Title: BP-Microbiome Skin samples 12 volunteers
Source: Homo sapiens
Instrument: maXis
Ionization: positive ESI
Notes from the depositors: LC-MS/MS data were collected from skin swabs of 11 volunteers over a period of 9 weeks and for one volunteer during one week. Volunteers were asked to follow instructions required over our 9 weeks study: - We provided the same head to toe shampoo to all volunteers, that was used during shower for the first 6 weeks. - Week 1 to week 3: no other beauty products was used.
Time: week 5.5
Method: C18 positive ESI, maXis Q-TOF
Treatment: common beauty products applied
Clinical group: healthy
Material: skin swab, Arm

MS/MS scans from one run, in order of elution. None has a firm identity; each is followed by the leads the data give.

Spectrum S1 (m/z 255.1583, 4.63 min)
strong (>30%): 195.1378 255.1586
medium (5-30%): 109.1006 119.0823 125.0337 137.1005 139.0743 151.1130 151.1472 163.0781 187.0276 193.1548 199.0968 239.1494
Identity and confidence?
Tentative composition C14H23O4+. This scan alone may not settle the call.

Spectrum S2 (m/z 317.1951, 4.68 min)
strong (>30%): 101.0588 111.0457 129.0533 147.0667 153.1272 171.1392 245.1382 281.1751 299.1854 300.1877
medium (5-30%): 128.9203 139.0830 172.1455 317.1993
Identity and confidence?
Fragment formulas: 299.1854 C16H27O5+, 281.1751 C16H25O4+, 171.1392 C10H19O2+, 153.1272 C10H17O+, 129.0533 C6H9O3+, 101.0588 C5H9O2+. Tentative composition C16H29O6+.

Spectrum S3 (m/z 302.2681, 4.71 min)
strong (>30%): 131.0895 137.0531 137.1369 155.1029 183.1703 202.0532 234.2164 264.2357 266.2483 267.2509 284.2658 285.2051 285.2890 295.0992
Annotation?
Tentative composition C17H36NO3+. This scan alone may not settle the call. Some main peaks are unassigned, so the spectrum may be mixed.

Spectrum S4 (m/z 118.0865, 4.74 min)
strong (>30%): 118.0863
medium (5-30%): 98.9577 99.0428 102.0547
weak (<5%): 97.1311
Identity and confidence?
Tentative composition C5H12NO2+.

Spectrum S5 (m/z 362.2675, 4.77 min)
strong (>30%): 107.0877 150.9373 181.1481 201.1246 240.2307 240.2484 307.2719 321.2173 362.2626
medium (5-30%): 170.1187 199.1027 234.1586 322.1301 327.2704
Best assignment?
Tentative composition C22H36NO3+. This scan alone may not settle the call. Some main peaks are unassigned, so the spectrum may be mixed.

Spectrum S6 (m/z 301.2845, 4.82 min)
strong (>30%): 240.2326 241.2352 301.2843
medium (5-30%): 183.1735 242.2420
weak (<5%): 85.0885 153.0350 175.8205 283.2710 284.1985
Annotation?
Likely formula C17H36N2O2 ([M+H]+, ion C17H37N2O2+). This scan alone may not settle the call.
Structure candidates for C17H36N2O2 [M+H]+, most likely first: 0.27 lauramidopropyl dimethylamine oxide, CCCCCCCCCCCC(=O)NCCC[N+](C)(C)[O-]; 0.09 N-[3-(2-hydroxyethylamino)propyl]dodecanamide, CCCCCCCCCCCC(=O)NCCCNCCO; 0.04 N-[3-(1-hydroxyethylamino)propyl]dodecanamide, CCCCCCCCCCCC(=O)NCCCNC(C)O; 0.04 N-[3-(2-aminoethoxy)propyl]dodecanamide, CCCCCCCCCCCC(=O)NCCCOCCN; 0.04 N-[2-(2-hydroxyethylamino)ethyl]tridecanamide, CCCCCCCCCCCCC(=O)NCCNCCO; 0.52 something else

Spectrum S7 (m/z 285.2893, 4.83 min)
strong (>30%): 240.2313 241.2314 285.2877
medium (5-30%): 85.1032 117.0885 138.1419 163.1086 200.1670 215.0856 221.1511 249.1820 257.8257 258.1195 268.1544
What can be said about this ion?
Likely formula C17H36N2O ([M+H]+, ion C17H37N2O+). This scan alone may not settle the call.
Structure candidates for C17H36N2O [M+H]+, most likely first: 0.15 N-[3-(Dimethylamino)propyl]dodecanamide, CCCCCCCCCCCC(=O)NCCCN(C)C; 0.85 something else

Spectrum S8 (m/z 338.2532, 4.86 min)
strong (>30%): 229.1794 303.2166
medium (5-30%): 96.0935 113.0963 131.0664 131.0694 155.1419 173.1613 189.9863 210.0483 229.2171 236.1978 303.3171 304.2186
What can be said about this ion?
Likely formula C16H32O6 ([M+NH4]+, ion C16H36NO6+). Likely class: Glycerolipids. This scan alone may not settle the call.
Structure candidates for C16H32O6 [M+NH4]+, most likely first: 0.43 [3-(2,3-dihydroxypropoxy)-2-hydroxypropyl] decanoate, CCCCCCCCCC(=O)OCC(O)COCC(O)CO; 0.03 [2-(2,3-dihydroxypropoxy)-3-hydroxypropyl] decanoate, CCCCCCCCCC(=O)OCC(CO)OCC(O)CO; 0.54 something else

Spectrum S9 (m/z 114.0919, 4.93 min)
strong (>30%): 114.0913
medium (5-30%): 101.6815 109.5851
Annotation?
Ion formula C6H12NO+; adduct and structure open. This scan alone may not settle the call.

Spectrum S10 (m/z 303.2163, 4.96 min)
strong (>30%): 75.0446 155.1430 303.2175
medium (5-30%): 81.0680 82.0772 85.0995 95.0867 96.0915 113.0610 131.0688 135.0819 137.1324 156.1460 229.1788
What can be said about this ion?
Peaks explained: 155.1430 C10H19O+, 131.0688 C6H11O3+, 75.0446 C3H7O2+. Tentative composition C16H31O5+.
Structure candidates for C16H30O5 [M+H]+, most likely first: 0.13 CC(CCCCC(=O)C(C)C)OC1OC(C)C(O)CC1O; 0.87 something else

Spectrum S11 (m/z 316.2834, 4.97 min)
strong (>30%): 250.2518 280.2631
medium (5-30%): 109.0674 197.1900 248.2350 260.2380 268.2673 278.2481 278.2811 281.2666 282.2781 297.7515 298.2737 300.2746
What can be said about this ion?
Assigned ions: 280.2631 C18H34NO+, 250.2518 C17H32N+. Tentative composition C18H38NO3+.
Structure candidates for C18H34O3 [M+NH4]+, most likely first: 0.10 FA 18:1+1O, CCCCCCCCC1OC1CCCCCCCC(=O)O; 0.90 something else

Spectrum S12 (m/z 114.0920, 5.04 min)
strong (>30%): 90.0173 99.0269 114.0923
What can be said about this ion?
Tentative composition C6H12NO+. This scan alone may not settle the call.

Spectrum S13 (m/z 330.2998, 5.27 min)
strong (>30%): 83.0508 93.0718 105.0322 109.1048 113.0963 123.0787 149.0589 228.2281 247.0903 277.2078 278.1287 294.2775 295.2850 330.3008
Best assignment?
Tentative composition C19H40NO3+. This scan alone may not settle the call. Some main peaks are unassigned, so the spectrum may be mixed.

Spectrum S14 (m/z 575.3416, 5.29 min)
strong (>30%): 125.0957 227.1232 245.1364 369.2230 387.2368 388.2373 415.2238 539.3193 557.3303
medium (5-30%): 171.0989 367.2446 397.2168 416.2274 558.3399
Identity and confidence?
Ion formula C29H51O11+; adduct and structure open. This scan alone may not settle the call. Some main peaks are unassigned, so the spectrum may be mixed.

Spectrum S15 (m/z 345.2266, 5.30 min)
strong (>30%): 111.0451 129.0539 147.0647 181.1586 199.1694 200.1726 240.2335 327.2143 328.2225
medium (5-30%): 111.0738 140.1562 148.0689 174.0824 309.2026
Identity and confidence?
Main product ions: 327.2143 C18H31O5+, 199.1694 C12H23O2+, 181.1586 C12H21O+, 147.0647 C6H11O4+, 129.0539 C6H9O3+, 111.0451 C6H7O2+. Tentative composition C18H33O6+.

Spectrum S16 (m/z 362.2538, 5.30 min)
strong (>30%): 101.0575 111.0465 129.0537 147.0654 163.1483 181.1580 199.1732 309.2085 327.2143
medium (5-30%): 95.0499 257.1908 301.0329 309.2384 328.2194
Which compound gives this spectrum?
Tentative composition C18H36NO6+. Another ion of the same compound would help confirm this. Some main peaks are unassigned, so the spectrum may be mixed.

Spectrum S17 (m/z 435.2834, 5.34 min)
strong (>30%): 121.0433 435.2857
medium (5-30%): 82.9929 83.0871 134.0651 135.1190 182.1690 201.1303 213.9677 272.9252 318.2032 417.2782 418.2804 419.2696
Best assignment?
Tentative composition C24H39N2O5+. This scan alone may not settle the call.

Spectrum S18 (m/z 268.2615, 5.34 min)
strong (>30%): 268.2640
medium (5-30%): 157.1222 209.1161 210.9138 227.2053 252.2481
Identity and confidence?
Tentative composition C17H34NO+. This scan alone may not settle the call.

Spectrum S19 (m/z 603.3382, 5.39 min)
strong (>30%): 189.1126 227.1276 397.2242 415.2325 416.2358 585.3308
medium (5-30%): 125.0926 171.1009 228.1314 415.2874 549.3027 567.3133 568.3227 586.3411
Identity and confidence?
Assigned ions: 415.2325 C21H35O8+, 397.2242 C21H33O7+, 227.1276 C12H19O4+. Tentative composition C30H51O12+.

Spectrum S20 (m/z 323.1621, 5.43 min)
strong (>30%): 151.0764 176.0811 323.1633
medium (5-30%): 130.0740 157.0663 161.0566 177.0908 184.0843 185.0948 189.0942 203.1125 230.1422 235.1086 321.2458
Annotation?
Ion formula C21H23O3+; adduct and structure open. This scan alone may not settle the call. Some main peaks are unassigned, so the spectrum may be mixed.

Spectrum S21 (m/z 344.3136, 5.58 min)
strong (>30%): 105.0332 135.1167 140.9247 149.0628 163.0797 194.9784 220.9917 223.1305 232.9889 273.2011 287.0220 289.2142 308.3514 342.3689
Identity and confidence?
Tentative composition C20H42NO3+. This scan alone may not settle the call. Some main peaks are unassigned, so the spectrum may be mixed.

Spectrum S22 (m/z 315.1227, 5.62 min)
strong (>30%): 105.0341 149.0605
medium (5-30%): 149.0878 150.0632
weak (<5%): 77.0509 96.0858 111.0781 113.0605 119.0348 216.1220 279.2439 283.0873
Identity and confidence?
[M+H]+ of C18H18O5, probably Diethylene glycol dibenzoate, O=C(OCCOCCOC(=O)c1ccccc1)c1ccccc1. This scan alone may not settle the call.
Structure candidates for C18H18O5 [M+H]+, most likely first: 0.87 Diethylene glycol dibenzoate, O=C(OCCOCCOC(=O)c1ccccc1)c1ccccc1; 0.13 something else

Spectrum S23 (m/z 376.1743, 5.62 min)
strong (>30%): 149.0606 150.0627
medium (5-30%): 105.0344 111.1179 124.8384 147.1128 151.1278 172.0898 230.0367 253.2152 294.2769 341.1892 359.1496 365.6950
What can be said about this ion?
Peaks explained: 359.1496 C20H23O6+, 149.0606 C9H9O2+, 111.1179 C8H15+, 105.0344 C7H5O+. Tentative composition C20H26NO6+.
Structure candidates for C20H22O6 [M+NH4]+, most likely first: 0.30 Triethylene glycol dibenzoate, O=C(OCCOCCOCCOC(=O)c1ccccc1)c1ccccc1; 0.70 something else

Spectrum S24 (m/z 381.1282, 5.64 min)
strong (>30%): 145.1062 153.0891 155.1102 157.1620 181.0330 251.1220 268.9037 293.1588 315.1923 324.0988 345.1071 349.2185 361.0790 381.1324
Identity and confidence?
Tentative composition C20H22NaO6+. Another ion of the same compound would help confirm this. Some main peaks are unassigned, so the spectrum may be mixed.

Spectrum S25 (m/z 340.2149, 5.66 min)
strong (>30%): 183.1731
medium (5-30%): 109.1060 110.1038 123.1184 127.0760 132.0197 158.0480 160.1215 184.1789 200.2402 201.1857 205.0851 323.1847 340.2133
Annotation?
Tentative composition C15H34NO5S+. Another ion of the same compound would help confirm this.

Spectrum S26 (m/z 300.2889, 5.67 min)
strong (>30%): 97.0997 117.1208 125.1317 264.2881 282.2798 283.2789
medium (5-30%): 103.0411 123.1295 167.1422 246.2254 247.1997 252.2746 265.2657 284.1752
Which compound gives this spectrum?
Main product ions: 282.2798 C18H36NO+, 125.1317 C9H17+, 97.0997 C7H13+. Ion formula C18H38NO2+; adduct and structure open. Some main peaks are unassigned, so the spectrum may be mixed.

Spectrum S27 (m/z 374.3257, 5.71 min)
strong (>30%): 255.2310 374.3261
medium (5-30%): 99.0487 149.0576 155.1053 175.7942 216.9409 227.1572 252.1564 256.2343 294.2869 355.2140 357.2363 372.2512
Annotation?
Tentative composition C21H44NO4+. This scan alone may not settle the call.

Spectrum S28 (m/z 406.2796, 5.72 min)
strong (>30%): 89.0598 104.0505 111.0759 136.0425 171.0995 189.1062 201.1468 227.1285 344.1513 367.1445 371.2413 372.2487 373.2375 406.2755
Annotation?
Ion formula C20H40NO7+; adduct and structure open. This scan alone may not settle the call. Some main peaks are unassigned, so the spectrum may be mixed.

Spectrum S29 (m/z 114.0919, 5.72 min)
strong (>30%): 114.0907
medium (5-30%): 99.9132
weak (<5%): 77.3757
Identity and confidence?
Ion formula C6H12NO+; adduct and structure open. This scan alone may not settle the call.
